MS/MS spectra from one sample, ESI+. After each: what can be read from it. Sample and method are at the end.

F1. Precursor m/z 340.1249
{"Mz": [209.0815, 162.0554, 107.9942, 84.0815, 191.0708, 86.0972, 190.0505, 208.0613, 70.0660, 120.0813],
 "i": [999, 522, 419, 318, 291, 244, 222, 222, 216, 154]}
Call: Ion formula probably C13H18N5O6+. A better scan would help confirm this. Retention time: 9.4 min.
Peak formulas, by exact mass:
  208.0613: C10H10NO4+
  190.0505: C10H8NO3+
  162.0554: C9H8NO2+
  120.0813: C8H10N+
  107.9942: CH2NO5+
  86.0972: C5H12N+
  84.0815: C5H10N+
  70.0660: C4H8N+

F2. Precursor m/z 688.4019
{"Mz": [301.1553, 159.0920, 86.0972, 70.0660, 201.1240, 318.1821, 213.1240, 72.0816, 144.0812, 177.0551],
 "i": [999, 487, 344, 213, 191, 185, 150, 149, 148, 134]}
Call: Fragments with one fitting formula: 159.0920 C10H11N2+, 144.0812 C10H10N+, 86.0972 C5H12N+, 72.0816 C4H10N+, 70.0660 C4H8N+. Possible markers: 159.0920 (tryptophan immonium), 86.0972 (leucine or isoleucine immonium), 70.0660 (proline immonium). Retention time: 9.4 min.

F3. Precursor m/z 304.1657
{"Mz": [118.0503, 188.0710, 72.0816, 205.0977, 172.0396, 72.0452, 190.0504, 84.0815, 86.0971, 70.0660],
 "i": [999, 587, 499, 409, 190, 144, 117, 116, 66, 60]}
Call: [M+H]+ of C16H21N3O3; probably Val-trp, CC(C)C(N)C(=O)NC(Cc1c[nH]c2ccccc12)C(=O)O or a near isomer. Likely class: Carboxylic acids and derivatives. Retention time: 9.4 min.
Ranked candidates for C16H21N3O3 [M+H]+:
  Val-trp, CC(C)C(N)C(=O)NC(Cc1c[nH]c2ccccc12)C(=O)O (0.84)
  something else (0.16)
Peak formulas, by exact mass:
  205.0977: C11H13N2O2+
  190.0504: C10H8NO3+
  188.0710: C11H10NO2+
  172.0396: C10H6NO2+
  118.0503: C4H8NO3+
  86.0971: C5H12N+
  84.0815: C5H10N+
  72.0816: C4H10N+
  72.0452: C3H6NO+
  70.0660: C4H8N+

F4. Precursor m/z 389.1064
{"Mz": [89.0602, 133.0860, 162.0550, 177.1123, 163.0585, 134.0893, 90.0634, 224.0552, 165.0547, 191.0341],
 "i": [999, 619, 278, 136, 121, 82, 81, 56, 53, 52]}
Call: Ion formula probably C19H18NO8+. The selected precursor is its M+1 isotope peak. Retention time: 9.4 min.

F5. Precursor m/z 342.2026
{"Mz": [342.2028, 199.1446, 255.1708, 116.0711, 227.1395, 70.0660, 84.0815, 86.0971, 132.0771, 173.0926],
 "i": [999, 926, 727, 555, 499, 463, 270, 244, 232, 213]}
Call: Likely formula C16H27N3O5 ([M+H]+, ion C16H28N3O5+). A better scan would help confirm this. Retention time: 9.4 min.
Peak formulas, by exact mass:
  342.2028: C16H28N3O5+ (precursor)
  255.1708: C13H23N2O3+
  227.1395: C11H19N2O3+
  199.1446: C10H19N2O2+
  173.0926: C7H13N2O3+
  132.0771: C4H10N3O2+
  116.0711: C5H10NO2+
  86.0971: C5H12N+
  84.0815: C5H10N+
  70.0660: C4H8N+

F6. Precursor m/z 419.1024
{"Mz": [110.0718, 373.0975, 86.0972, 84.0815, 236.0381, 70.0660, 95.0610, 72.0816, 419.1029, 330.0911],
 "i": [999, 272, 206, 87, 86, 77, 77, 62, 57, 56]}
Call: Losses from the precursor: CH2O2 to 373.0975. Tentative formulas, best first: C16H13F2N8O4+ (score 0.65, explains 97%); C18H19N4O6S+ (score 0.34, explains 97%). The first would be C16H12F2N8O4 as [M+H]+. If C16H13F2N8O4+: main product ions: 373.0975 C15H11F2N8O2+, 330.0911 C14H10F2N7O+, 110.0718 C5H8N3+, 70.0660 C4H8N+. Retention time: 9.4 min.

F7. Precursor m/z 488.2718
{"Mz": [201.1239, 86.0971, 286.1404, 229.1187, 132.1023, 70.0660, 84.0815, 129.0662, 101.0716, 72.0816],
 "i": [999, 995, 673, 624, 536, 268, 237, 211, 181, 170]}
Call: Likely formula C21H37N5O8 ([M+H]+, ion C21H38N5O8+). A better scan would help confirm this. Retention time: 9.4 min.
Peak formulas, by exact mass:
  286.1404: C12H20N3O5+
  229.1187: C10H17N2O4+
  201.1239: C9H17N2O3+
  132.1023: C6H14NO2+
  129.0662: C5H9N2O2+
  101.0716: C4H9N2O+
  86.0971: C5H12N+
  84.0815: C5H10N+
  72.0816: C4H10N+
  70.0660: C4H8N+

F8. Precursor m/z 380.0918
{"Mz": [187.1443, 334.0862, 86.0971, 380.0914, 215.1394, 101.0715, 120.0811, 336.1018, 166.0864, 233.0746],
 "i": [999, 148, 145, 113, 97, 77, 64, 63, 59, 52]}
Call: Losses from the precursor: CH2O2 to 334.0862. Fragments with one fitting formula: 120.0811 C8H10N+, 101.0715 C4H9N2O+, 86.0971 C5H12N+. Retention time: 9.4 min.

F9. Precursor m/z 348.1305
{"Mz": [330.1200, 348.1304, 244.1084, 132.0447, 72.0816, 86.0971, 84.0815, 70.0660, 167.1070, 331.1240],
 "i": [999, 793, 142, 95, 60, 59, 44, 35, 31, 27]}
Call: Losses from the precursor: H2O to 330.1200. Fragments with one fitting formula: 86.0971 C5H12N+, 72.0816 C4H10N+. Retention time: 9.4 min.

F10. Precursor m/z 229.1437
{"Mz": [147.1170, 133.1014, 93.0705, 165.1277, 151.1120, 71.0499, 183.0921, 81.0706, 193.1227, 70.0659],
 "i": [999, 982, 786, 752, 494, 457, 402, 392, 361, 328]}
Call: Losses from the precursor: 2 H2O to 193.1227, CH2O2 + H2O to 165.1277. Fragments with one fitting formula: 93.0705 C7H9+, 81.0706 C6H9+, 71.0499 C4H7O+, 70.0659 C4H8N+. Possible markers: 70.0659 (proline immonium). Retention time: 9.4 min.

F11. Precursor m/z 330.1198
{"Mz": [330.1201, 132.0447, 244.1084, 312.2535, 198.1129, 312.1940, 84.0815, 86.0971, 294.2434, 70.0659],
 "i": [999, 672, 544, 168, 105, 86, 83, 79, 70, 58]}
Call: Fragments with one fitting formula: 86.0971 C5H12N+, 84.0815 C5H10N+, 70.0659 C4H8N+. Retention time: 9.4 min.

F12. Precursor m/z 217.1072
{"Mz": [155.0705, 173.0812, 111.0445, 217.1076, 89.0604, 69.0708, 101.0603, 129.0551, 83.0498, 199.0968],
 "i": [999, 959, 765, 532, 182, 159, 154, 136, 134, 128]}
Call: Tentatively Lactone G (AA-DEG), O=C1CCCCC(=O)OCCOCCO1 (C10H16O5, [M+H]+). Retention time: 9.5 min.
Ranked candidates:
  Lactone G (AA-DEG), O=C1CCCCC(=O)OCCOCCO1 as [M+H]+ (0.64)
  bis(2-hydroxyethyl) hexanedioate, O=C(CCCCC(=O)OCCO)OCCO as [M+H-H2O]+ (0.07)
  6-[2-(2-hydroxyethoxy)ethoxy]-6-oxohexanoic acid, O=C(O)CCCCC(=O)OCCOCCO as [M+H-H2O]+ (0.06)
  something else (0.23)
Peak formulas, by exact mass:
  217.1076: C10H17O5+ (precursor)
  199.0968: C10H15O4+
  173.0812: C8H13O4+
  155.0705: C8H11O3+
  129.0551: C6H9O3+
  111.0445: C6H7O2+
  101.0603: C5H9O2+
  89.0604: C4H9O2+
  83.0498: C5H7O+
  69.0708: C5H9+

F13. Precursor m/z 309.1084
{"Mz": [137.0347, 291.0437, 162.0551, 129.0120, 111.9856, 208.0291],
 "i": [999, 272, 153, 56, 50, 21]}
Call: Tentatively 2-[(4-acetamidobenzoyl)amino]pentanedioic acid, CC(=O)Nc1ccc(C(=O)NC(CCC(=O)O)C(=O)O)cc1 (C14H16N2O6, [M+H]+). Retention time: 9.3 min.
Ranked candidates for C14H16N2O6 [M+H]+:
  2-[(4-acetamidobenzoyl)amino]pentanedioic acid, CC(=O)Nc1ccc(C(=O)NC(CCC(=O)O)C(=O)O)cc1 (0.67)
  something else (0.33)
Peak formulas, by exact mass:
  162.0551: C9H8NO2+
  137.0347: C6H5N2O2+

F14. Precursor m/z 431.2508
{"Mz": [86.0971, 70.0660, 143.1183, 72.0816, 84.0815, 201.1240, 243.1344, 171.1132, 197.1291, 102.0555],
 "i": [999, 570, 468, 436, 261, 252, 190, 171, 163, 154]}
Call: Tentatively CCC(C)C(N)C(=O)NC(C)C(=O)NC(C(=O)NC(CCC(=O)O)C(=O)O)C(C)C or a related isomer (C19H34N4O7, [M+H]+). Retention time: 9.4 min.
Peak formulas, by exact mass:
  243.1344: C11H19N2O4+
  201.1240: C9H17N2O3+
  197.1291: C10H17N2O2+
  171.1132: C8H15N2O2+
  143.1183: C7H15N2O+
  102.0555: C4H8NO2+
  86.0971: C5H12N+
  84.0815: C5H10N+
  72.0816: C4H10N+
  70.0660: C4H8N+

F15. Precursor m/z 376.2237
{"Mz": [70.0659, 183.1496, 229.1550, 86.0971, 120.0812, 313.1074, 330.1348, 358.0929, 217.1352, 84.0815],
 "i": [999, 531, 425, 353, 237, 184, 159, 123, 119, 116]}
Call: Likely formula C20H29N3O4 ([M+H]+, ion C20H30N3O4+). Retention time: 9.4 min.
Ranked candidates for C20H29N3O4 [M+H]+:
  Phe-Pro-Ile, CCC(C)C(NC(=O)C1CCCN1C(=O)C(N)Cc1ccccc1)C(=O)O (0.19)
  Leu-Pro-Phe, CC(C)CC(N)C(=O)N1CCCC1C(=O)NC(Cc1ccccc1)C(=O)O (0.11)
  Ile-Pro-Phe, CCC(C)C(N)C(=O)N1CCCC1C(=O)NC(Cc1ccccc1)C(=O)O (0.08)
  something else (0.62)
Peak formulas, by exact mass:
  229.1550: C11H21N2O3+
  217.1352: C13H17N2O+
  183.1496: C10H19N2O+
  120.0812: C8H10N+
  86.0971: C5H12N+
  84.0815: C5H10N+
  70.0659: C4H8N+

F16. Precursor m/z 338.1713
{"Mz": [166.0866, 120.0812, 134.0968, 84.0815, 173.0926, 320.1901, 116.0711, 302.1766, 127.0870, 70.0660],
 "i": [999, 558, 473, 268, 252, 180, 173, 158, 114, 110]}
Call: Likely formula C16H23N3O5 ([M+H]+, ion C16H24N3O5+). Retention time: 9.4 min.
Peak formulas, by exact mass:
  173.0926: C7H13N2O3+
  166.0866: C9H12NO2+
  134.0968: C9H12N+
  127.0870: C6H11N2O+
  120.0812: C8H10N+
  116.0711: C5H10NO2+
  84.0815: C5H10N+
  70.0660: C4H8N+

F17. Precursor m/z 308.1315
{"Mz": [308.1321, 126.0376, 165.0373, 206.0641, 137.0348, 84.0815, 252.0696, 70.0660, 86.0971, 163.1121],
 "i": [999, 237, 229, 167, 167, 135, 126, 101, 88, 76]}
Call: Losses from the precursor: C4H8 to 252.0696. Tentative formulas, best first: C16H22NO3S+ (score 0.61, explains 66%). The first would be C16H21NO3S as [M+H]+. If C16H22NO3S+: assigned ions: 252.0696 C12H14NO3S+, 206.0641 C11H12NOS+, 165.0373 C9H9OS+, 163.1121 C11H15O+, 126.0376 C6H8NS+, 86.0971 C5H12N+, 84.0815 C5H10N+, 70.0660 C4H8N+. Retention time: 9.5 min.

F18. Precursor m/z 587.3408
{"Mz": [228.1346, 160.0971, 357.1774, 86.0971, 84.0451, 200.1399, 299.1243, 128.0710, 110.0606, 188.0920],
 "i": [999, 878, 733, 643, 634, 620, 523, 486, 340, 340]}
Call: Likely formula C26H46N6O9 ([M+H]+, ion C26H47N6O9+). Retention time: 9.4 min.
Peak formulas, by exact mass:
  357.1774: C15H25N4O6+
  299.1243: C13H19N2O6+
  228.1346: C10H18N3O3+
  200.1399: C9H18N3O2+
  188.0920: C8H14NO4+
  160.0971: C7H14NO3+
  128.0710: C6H10NO2+
  110.0606: C6H8NO+
  86.0971: C5H12N+
  84.0451: C4H6NO+

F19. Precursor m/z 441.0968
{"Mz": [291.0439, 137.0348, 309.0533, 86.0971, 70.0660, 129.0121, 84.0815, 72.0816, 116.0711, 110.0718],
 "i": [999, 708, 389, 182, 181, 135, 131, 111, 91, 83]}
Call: Tentative formulas, best first: C18H21N2O9S+ (score 0.56, explains 91%). The first would be C18H20N2O9S as [M+H]+. If C18H21N2O9S+: fragment formulas: 309.0533 C16H9N2O5+, 291.0439 C13H11N2O4S+, 137.0348 C6H5N2O2+, 129.0121 C4H5N2OS+, 116.0711 C5H10NO2+, 86.0971 C5H12N+, 84.0815 C5H10N+, 72.0816 C4H10N+, 70.0660 C4H8N+. Retention time: 9.4 min.

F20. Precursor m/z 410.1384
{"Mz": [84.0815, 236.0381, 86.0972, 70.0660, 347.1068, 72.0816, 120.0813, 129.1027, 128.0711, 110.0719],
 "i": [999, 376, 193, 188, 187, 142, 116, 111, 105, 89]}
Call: Likely formula C18H23N3O6S ([M+H]+, ion C18H24N3O6S+). Retention time: 9.4 min.
Peak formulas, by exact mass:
  347.1068: C17H19N2O4S+
  236.0381: C11H10NO3S+
  129.1027: C6H13N2O+
  128.0711: C6H10NO2+
  120.0813: C8H10N+
  110.0719: C5H8N3+
  86.0972: C5H12N+
  84.0815: C5H10N+
  72.0816: C4H10N+
  70.0660: C4H8N+

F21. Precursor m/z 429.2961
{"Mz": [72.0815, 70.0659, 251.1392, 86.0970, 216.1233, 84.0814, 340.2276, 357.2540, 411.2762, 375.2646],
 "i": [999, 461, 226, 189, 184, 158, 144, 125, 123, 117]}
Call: Likely formula C22H40N2O6 ([M+H]+, ion C22H41N2O6+). Retention time: 9.5 min.
Peak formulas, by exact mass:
  375.2646: C22H35N2O3+
  357.2540: C22H33N2O2+
  340.2276: C22H30NO2+
  216.1233: C10H18NO4+
  86.0970: C5H12N+
  84.0814: C5H10N+
  72.0815: C4H10N+
  70.0659: C4H8N+

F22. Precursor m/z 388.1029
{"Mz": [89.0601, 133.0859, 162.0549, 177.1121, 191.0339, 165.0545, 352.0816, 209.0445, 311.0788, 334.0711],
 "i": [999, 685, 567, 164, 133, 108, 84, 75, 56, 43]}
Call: Ion formula probably C19H18NO8+. Retention time: 9.4 min.
Peak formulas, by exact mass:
  352.0816: C19H14NO6+
  334.0711: C19H12NO5+
  311.0788: C14H15O8+
  209.0445: C10H9O5+
  191.0339: C10H7O4+
  165.0545: C9H9O3+
  162.0549: C9H8NO2+
  89.0601: C4H9O2+

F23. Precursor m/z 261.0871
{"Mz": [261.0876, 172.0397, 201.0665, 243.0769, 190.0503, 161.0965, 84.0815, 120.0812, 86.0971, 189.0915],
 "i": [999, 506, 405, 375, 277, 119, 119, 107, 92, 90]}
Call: Tentatively 3-[(2-oxo-1H-quinoline-4-carbonyl)amino]propanoic acid, O=C(O)CCNC(=O)c1cc(=O)[nH]c2ccccc12 (C13H12N2O4, [M+H]+). Likely class: Quinolines and derivatives. Retention time: 9.4 min.
Ranked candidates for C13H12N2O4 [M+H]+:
  3-[(2-oxo-1H-quinoline-4-carbonyl)amino]propanoic acid, O=C(O)CCNC(=O)c1cc(=O)[nH]c2ccccc12 (0.56)
  something else (0.44)
Peak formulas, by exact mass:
  261.0876: C13H13N2O4+ (precursor)
  243.0769: C13H11N2O3+
  201.0665: C11H9N2O2+
  190.0503: C10H8NO3+
  189.0915: C12H13O2+
  172.0397: C10H6NO2+
  161.0965: C11H13O+
  120.0812: C8H10N+

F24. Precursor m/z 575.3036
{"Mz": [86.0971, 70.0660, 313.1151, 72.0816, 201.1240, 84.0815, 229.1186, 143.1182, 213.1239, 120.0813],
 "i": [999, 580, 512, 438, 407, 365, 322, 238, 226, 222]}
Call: Likely formula C24H42N6O10 ([M+H]+, ion C24H43N6O10+). A better scan would help confirm this. Retention time: 9.4 min.
Peak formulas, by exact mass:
  229.1186: C10H17N2O4+
  213.1239: C10H17N2O3+
  201.1240: C9H17N2O3+
  143.1182: C7H15N2O+
  120.0813: C8H10N+
  86.0971: C5H12N+
  84.0815: C5H10N+
  72.0816: C4H10N+
  70.0660: C4H8N+

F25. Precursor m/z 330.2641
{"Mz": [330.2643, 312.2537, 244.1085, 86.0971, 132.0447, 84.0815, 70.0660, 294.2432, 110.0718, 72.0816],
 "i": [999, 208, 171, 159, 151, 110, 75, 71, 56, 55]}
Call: Likely formula C18H35NO4 ([M+H]+, ion C18H36NO4+). Retention time: 9.5 min.
Ranked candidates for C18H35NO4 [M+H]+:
  2-(tridecylamino)pentanedioic acid, CCCCCCCCCCCCCNC(CCC(=O)O)C(=O)O (0.08)
  CCCCCCCCCCCCNC(C(=O)O)C(C)OC(C)=O (0.08)
  something else (0.84)
Peak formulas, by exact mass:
  330.2643: C18H36NO4+ (precursor)
  312.2537: C18H34NO3+
  294.2432: C18H32NO2+
  86.0971: C5H12N+
  84.0815: C5H10N+
  72.0816: C4H10N+
  70.0660: C4H8N+

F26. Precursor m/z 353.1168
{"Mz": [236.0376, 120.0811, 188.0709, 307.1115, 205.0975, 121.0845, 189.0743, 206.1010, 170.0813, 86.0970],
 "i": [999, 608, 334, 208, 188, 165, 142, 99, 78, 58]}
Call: Ion formula probably C16H21N2O5S+. Retention time: 9.5 min.
Ranked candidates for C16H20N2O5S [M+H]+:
  Benzylpenicilloic acid, CC1(C)SC(C(NC(=O)Cc2ccccc2)C(=O)O)NC1C(=O)O (0.17)
  something else (0.83)
Peak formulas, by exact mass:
  307.1115: C15H19N2O3S+
  236.0376: C11H10NO3S+
  206.1010: C12H16NS+
  205.0975: C11H13N2O2+
  188.0709: C11H10NO2+
  170.0813: C8H12NO3+
  120.0811: C8H10N+
  86.0970: C5H12N+

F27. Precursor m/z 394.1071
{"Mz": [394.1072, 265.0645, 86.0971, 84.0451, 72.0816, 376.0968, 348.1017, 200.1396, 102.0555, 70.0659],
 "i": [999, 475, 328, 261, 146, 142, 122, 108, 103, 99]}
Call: Ion formula probably C17H20N3O6S+. Retention time: 9.5 min.
Peak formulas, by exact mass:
  394.1072: C17H20N3O6S+ (precursor)
  376.0968: C17H18N3O5S+
  348.1017: C16H18N3O4S+
  265.0645: C12H13N2O3S+
  102.0555: C4H8NO2+
  86.0971: C5H12N+
  84.0451: C4H6NO+
  72.0816: C4H10N+
  70.0659: C4H8N+

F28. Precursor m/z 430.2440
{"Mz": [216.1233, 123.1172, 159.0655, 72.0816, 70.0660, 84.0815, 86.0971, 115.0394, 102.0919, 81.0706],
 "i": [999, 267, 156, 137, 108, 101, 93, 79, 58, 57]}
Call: Likely COC(=O)CCC(=O)OCCN1C(C)(C)CC(OC(=O)CCC(=O)OC)CC1(C)C (C21H35NO8, [M+H]+). Retention time: 9.4 min.
Ranked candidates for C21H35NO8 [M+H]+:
  COC(=O)CCC(=O)OCCN1C(C)(C)CC(OC(=O)CCC(=O)OC)CC1(C)C (0.75)
  something else (0.25)
Peak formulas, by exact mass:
  216.1233: C10H18NO4+
  159.0655: C7H11O4+ (piece *CCOC(=O)CCC(=O)OC)
  123.1172: C9H15+
  115.0394: C5H7O3+ (piece *C(=O)CCC(=O)OC)
  102.0919: C5H12NO+
  86.0971: C5H12N+
  84.0815: C5H10N+ tetrahydropyridinium (piperidine type)
  81.0706: C6H9+
  72.0816: C4H10N+
  70.0660: C4H8N+

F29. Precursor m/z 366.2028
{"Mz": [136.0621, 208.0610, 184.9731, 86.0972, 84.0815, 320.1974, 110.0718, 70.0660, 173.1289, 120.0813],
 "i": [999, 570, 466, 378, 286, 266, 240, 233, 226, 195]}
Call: Likely formula C18H27N3O5 ([M+H]+, ion C18H28N3O5+). Retention time: 9.4 min.
Peak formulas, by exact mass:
  320.1974: C17H26N3O3+
  208.0610: C10H10NO4+
  173.1289: C8H17N2O2+
  120.0813: C8H10N+
  110.0718: C5H8N3+
  86.0972: C5H12N+
  84.0815: C5H10N+
  70.0660: C4H8N+

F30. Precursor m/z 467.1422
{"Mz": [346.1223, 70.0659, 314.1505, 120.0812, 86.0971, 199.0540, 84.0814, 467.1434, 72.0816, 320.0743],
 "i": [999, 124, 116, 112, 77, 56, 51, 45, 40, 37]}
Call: Ion formula probably C20H27N4O5S2+. Retention time: 9.5 min.
Peak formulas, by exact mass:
  467.1434: C20H27N4O5S2+ (precursor)
  346.1223: C17H20N3O3S+
  314.1505: C17H20N3O3+
  199.0540: C8H11N2O2S+
  120.0812: C8H10N+
  86.0971: C5H12N+
  84.0814: C5H10N+
  70.0659: C4H8N+

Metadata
Species: Mus musculus
Instrument: Q-Exactive
Study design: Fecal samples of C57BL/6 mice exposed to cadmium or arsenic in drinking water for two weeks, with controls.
Time: 2 weeks exposure
Method: nanoLC Q-Exactive positive DDA
Medium: drinking water
Strain: C57BL/6
Material: feces
Project: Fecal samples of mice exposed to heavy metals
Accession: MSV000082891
